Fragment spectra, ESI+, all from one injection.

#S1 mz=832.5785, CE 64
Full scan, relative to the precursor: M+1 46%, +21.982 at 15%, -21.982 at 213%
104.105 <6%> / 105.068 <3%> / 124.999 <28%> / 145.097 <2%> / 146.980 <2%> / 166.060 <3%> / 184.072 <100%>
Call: C48H83NO8P+; most likely C48H82NO8P as [M+H]+. No structure assigned. A better scan would help confirm this. RT = 11.0 min.
Fragment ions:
  124.999 C2H6O4P+
  184.072 C5H15NO4P+

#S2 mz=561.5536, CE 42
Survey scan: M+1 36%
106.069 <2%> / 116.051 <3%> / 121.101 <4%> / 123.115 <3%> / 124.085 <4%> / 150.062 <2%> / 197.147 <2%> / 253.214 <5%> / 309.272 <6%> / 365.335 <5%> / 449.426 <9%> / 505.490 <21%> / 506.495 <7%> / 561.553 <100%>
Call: Precursor loses C4H8 to 505.490. Fragments with one fitting formula: 121.101 C9H13+. RT = 11.9 min

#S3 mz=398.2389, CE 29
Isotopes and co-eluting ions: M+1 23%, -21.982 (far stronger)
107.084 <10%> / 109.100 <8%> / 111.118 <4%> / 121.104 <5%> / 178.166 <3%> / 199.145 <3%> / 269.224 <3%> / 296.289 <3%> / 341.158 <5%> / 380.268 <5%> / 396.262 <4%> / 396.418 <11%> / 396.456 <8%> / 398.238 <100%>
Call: Composition C21H33N3NaO3+; not identified further. This ion alone may not settle the call. RT = 10.7 min

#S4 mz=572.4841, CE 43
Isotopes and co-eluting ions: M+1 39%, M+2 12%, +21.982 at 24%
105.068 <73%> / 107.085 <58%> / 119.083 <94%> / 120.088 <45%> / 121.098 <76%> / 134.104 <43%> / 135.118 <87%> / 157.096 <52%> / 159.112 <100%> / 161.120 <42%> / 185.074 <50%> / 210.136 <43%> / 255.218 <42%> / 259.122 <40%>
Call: Fragments with one fitting formula: 159.112 C7H15N2O2+, 157.096 C7H13N2O2+, 107.085 C8H11+. RT = 10.7 min

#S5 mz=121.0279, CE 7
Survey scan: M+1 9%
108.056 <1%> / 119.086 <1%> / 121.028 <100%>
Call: Composition C7H5O2+; not identified further. May be an in-source fragment. RT = 9.9 min

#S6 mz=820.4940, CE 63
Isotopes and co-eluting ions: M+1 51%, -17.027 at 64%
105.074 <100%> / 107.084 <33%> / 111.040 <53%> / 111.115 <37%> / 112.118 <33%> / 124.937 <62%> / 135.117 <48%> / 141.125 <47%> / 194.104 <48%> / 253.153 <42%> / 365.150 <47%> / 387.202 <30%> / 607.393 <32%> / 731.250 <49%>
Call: Fragments with one fitting formula: 135.117 C10H15+. RT = 10.2 min

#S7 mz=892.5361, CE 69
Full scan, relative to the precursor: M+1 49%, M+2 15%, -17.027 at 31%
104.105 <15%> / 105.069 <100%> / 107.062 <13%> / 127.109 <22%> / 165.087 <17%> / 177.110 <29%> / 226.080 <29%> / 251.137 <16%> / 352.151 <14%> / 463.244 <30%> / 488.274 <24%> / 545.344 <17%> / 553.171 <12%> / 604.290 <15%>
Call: Fragments with one fitting formula: 105.069 C8H9+. RT = 10.0 min

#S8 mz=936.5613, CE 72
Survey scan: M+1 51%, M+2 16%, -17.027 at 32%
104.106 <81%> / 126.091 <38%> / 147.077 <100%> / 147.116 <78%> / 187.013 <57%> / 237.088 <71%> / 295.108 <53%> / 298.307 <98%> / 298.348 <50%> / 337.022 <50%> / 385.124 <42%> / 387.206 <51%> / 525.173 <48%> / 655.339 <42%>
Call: Fragments with one fitting formula: 147.116 C11H15+, 126.091 C7H12NO+, 104.106 C5H14NO+. RT = 9.9 min

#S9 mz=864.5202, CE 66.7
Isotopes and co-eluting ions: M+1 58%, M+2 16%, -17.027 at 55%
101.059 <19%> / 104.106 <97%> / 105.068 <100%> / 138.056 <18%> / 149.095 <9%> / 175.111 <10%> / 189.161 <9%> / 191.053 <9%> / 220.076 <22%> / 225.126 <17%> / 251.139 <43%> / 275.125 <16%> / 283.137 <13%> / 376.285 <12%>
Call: Fragments with one fitting formula: 104.106 C5H14NO+. RT = 10.1 min

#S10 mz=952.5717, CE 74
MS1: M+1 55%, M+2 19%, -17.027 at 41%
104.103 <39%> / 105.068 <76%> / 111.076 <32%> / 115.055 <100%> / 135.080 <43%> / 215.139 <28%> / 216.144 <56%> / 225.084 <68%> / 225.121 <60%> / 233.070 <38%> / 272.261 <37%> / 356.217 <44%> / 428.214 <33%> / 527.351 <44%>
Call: Fragments with one fitting formula: 135.080 C9H11O+. RT = 10.3 min

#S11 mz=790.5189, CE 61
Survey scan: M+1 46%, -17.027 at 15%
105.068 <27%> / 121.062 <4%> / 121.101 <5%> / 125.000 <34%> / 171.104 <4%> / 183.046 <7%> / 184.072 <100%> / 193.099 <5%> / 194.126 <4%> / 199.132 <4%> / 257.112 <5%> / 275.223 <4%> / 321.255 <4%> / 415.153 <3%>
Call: Ion formula probably C41H77NO11P+. RT = 10.5 min.
Fragment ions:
  121.101 C9H13+
  125.000 C2H6O4P+
  184.072 C5H15NO4P+
  193.099 C15H13+
  257.112 C9H22O6P+

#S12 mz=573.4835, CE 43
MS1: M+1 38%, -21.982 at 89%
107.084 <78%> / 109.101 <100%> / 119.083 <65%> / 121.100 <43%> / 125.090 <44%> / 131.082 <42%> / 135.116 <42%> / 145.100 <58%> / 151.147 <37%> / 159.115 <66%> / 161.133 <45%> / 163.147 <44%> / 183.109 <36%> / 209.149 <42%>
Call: Fragments with one fitting formula: 163.147 C12H19+, 151.147 C11H19+, 145.100 C11H13+, 135.116 C10H15+, 121.100 C9H13+, 109.101 C8H13+. RT = 11.9 min

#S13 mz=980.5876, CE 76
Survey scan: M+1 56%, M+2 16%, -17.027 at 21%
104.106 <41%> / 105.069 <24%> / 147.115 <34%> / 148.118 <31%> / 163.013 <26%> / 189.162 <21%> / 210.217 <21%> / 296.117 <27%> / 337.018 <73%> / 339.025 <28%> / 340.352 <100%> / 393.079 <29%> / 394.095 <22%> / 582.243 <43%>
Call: Fragments with one fitting formula: 105.069 C8H9+. RT = 10.0 min

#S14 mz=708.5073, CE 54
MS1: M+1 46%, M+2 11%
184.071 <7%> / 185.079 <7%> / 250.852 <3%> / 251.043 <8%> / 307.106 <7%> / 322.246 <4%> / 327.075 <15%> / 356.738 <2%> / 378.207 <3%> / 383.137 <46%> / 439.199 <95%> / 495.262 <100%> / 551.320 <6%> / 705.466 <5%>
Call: Candidate ion formulas, none certain: C46H66N3O3+, score 0.13. RT = 16.1 min

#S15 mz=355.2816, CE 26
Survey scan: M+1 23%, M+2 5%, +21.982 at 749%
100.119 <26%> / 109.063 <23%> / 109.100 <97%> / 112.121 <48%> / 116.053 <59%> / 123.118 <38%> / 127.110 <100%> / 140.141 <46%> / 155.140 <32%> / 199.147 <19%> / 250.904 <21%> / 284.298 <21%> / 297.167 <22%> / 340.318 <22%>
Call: Ion formula probably C21H39O4+. Much of the strong signal is not assigned to this ion. RT = 10.6 min

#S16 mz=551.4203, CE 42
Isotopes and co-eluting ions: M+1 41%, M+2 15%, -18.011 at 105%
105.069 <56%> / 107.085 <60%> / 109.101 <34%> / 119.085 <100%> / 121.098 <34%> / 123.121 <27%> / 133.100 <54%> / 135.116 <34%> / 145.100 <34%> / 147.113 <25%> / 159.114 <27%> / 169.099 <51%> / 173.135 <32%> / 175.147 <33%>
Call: Fragments with one fitting formula: 169.099 C13H13+, 145.100 C11H13+, 135.116 C10H15+, 133.100 C10H13+, 119.085 C9H11+, 109.101 C8H13+, 107.085 C8H11+, 105.069 C8H9+. RT = 10.7 min

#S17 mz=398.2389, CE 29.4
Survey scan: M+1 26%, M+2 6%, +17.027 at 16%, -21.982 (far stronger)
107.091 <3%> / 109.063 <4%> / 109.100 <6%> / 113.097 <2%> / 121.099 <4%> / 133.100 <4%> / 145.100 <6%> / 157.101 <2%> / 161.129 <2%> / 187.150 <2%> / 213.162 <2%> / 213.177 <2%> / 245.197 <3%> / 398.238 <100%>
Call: Tentatively CC(C)(C)C(=O)Nc1cc(NC(=O)C(C)(C)C)cc(NC(=O)C(C)(C)C)c1 (C21H33N3O3, [M+Na]+). This ion alone may not settle the call. RT = 10.1 min.
Fragment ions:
  109.063 C5H7N3+•
  109.100 C8H13+
  133.100 C10H13+
  145.100 C11H13+
  213.162 C16H21+
  245.197 C14H26N2Na+
  398.238 C21H33N3NaO3+ precursor

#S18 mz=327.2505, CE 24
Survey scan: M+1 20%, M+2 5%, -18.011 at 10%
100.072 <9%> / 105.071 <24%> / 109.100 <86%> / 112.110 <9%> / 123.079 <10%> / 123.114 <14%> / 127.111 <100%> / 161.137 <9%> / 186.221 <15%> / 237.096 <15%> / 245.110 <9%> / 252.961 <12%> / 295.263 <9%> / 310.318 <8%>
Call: Fragments with one fitting formula: 109.100 C8H13+. Candidate ion formulas, none certain: C19H35O4+, score 0.15. RT = 10.4 min

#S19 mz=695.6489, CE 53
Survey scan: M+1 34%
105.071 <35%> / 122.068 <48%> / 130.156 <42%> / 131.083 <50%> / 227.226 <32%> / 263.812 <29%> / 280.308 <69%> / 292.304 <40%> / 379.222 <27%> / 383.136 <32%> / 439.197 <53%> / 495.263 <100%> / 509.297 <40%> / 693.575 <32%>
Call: Ion formula probably C47H84NO2+. The selected precursor is its M+1 isotope peak. RT = 13.9 min

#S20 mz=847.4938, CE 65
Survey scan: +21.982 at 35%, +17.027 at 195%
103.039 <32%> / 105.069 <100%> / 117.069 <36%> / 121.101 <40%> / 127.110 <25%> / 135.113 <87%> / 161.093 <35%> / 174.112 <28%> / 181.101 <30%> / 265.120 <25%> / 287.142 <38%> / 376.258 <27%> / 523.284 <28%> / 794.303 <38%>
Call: Fragments with one fitting formula: 174.112 C8H16NO3+, 121.101 C9H13+, 117.069 C9H9+, 105.069 C8H9+, 103.039 C4H7O3+. RT = 10.2 min

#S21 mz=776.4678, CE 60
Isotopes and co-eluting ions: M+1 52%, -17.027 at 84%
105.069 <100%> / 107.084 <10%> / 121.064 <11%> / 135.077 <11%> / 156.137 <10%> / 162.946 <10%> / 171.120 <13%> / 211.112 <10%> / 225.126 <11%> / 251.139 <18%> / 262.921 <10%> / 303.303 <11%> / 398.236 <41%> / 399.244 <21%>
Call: Fragments with one fitting formula: 156.137 C9H18NO+, 107.084 C8H11+, 105.069 C8H9+. RT = 10.1 min

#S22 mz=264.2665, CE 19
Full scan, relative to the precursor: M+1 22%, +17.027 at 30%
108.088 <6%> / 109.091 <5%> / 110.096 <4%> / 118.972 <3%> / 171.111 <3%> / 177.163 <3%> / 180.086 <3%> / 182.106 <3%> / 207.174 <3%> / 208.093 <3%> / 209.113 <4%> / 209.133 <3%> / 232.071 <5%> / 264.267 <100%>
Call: Fragments with one fitting formula: 110.096 C7H12N+. RT = 10.8 min

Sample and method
Sample origin: Homo sapiens
Acquired on: Agilent 6550 QTOF
Material: follicular fluid
Clinical group: unexplained infertility
Method: RPLC positive mode
Sample metadata: sample source: Follicular fluid; fertility status: UI
Data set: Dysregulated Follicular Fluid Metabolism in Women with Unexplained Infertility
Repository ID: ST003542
